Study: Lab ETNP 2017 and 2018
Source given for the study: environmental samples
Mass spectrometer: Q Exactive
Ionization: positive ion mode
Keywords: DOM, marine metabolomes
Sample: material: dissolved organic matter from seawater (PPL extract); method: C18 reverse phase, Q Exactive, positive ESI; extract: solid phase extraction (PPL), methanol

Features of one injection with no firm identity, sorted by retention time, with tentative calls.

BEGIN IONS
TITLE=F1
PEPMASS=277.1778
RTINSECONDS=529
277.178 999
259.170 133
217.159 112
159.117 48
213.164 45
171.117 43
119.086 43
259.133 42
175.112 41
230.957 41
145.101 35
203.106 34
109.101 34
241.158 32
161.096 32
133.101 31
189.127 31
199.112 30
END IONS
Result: Low-mass fragments fit 133.101 C10H13+, 109.101 C8H13+. Formula: undetermined. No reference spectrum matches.

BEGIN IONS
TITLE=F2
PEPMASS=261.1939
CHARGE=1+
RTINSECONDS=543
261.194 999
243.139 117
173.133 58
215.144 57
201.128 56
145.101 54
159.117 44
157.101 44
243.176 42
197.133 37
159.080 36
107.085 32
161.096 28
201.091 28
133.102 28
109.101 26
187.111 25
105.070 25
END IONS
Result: The ion is C14H26N2NaO+. This ion alone may not settle the call.

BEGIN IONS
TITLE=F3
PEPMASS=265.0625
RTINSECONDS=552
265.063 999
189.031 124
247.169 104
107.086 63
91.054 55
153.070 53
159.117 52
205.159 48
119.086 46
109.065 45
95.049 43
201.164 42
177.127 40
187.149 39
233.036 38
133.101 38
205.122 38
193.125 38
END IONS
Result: Ion formula probably C13H14O4P+.

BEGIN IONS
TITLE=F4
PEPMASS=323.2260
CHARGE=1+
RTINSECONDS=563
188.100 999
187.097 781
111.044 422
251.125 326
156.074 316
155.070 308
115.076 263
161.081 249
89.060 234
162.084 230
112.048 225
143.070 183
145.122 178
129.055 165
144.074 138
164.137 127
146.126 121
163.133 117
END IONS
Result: The ion is C15H32NO6+. The selected precursor is its M+1 isotope peak.
